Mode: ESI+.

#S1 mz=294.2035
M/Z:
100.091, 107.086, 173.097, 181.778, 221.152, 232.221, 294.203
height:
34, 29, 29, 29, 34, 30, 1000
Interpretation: Ion formula C15H29NNaO3+; adduct and structure open. This ion alone may not settle the call. tR 529 s.

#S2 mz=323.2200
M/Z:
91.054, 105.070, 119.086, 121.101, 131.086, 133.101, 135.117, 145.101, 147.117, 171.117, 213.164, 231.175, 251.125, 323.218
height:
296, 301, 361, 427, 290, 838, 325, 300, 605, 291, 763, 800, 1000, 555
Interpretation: By mass alone: 147.117 C11H15+, 145.101 C11H13+, 135.117 C10H15+, 133.101 C10H13+, 131.086 C10H11+, 121.101 C9H13+, 119.086 C9H11+, 105.070 C8H9+, 91.054 C7H7+. Commonly read as 91.054 (benzyl or tropylium), though other structures fit. Formula candidates: C17H32NaO4+ (score 0.11, explains 100%). tR 564 s.

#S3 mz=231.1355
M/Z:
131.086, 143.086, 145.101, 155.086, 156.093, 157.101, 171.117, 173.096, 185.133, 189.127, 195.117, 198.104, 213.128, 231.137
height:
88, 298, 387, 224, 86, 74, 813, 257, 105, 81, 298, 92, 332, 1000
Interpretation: By mass alone: 157.101 C12H13+, 155.086 C12H11+. tR 514 s.

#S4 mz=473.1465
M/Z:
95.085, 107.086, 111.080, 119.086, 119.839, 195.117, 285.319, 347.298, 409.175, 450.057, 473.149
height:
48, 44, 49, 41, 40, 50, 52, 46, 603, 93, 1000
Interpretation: By mass alone: 119.086 C9H11+, 111.080 C7H11O+, 107.086 C8H11+, 95.085 C7H11+. tR 506 s.

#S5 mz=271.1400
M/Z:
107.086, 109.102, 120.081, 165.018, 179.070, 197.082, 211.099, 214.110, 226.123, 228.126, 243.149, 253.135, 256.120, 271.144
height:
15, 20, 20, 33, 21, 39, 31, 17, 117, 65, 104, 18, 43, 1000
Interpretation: By mass alone: 120.081 C8H10N+. Commonly read as 120.081 (phenylalanine immonium), though other structures fit. tR 488 s.

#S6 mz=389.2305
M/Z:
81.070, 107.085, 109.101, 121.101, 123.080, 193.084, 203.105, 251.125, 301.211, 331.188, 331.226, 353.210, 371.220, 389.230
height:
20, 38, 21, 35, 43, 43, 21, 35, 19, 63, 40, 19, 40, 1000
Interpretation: C21H34NaO5+; most likely C21H34O5 as [M+Na]+. No structure assigned. (p = 0.76). tR 604 s.
Peak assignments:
  389.230 precursor
  371.220 C21H32NaO4+ (loss of H2O)
  331.188 C18H28NaO4+ (loss of C3H6O)
  251.125 C12H20NaO4+
  203.105 C11H16NaO2+
  193.084 C9H14NaO3+
  123.080 C8H11O+
  121.101 C9H13+
  109.101 C8H13+
  107.085 C8H11+
  81.070 C6H9+
Possible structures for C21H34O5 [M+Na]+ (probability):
  Betaenone A, CCC(C)C1C2(C)C(=O)C(=CO)C(O)(C3CC(C)(O)CC(C)C32)C1(C)O (0.10)
  not listed (0.90)

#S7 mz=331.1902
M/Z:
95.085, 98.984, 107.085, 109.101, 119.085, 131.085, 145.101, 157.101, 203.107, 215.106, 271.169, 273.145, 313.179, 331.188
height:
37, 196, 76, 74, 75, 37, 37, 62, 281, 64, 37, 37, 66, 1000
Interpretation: Losses from the precursor: H2O to 313.179, C2H4O2 to 271.169. By mass alone: 157.101 C12H13+, 145.101 C11H13+, 131.085 C10H11+, 119.085 C9H11+, 109.101 C8H13+, 107.085 C8H11+, 95.085 C7H11+. tR 574 s.

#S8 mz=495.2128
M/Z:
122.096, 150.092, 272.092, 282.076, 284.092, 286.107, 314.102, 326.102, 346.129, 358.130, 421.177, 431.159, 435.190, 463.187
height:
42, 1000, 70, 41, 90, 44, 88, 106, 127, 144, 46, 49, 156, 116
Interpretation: C27H31N2O7+; most likely C27H30N2O7 as [M+H]+. No structure assigned. (p = 0.84). tR 557 s.
Peak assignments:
  463.187 C26H27N2O6+ (loss of CH4O)
  435.190 C25H27N2O5+ (loss of C2H4O2)
  431.159 C25H23N2O5+ (loss of C2H8O2)
  421.177 C24H25N2O5+ (loss of C3H6O2)
  358.130 C19H20NO6+
  346.129 C18H20NO6+
  326.102 C18H16NO5+
  314.102 C17H16NO5+
  286.107 C16H16NO4+
  284.092 C16H14NO4+
  282.076 C16H12NO4+
  272.092 C15H14NO4+
  150.092 C9H12NO+
  122.096 C8H12N+

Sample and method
Organism or sample type: Pseudo-nitzschia galaxiae
Mass spectrometer: Q-Exactive
Study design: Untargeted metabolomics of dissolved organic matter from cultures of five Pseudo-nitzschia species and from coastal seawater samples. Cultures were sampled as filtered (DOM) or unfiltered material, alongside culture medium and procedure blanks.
Preparation in this study: Solid phase extraction (PPL) of water, eluted with methanol; reverse phase C18 LC-MS, Q Exactive, positive electrospray.
Run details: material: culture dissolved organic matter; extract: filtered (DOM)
Dataset: Pseudonitzschia Metabolomes
Accession: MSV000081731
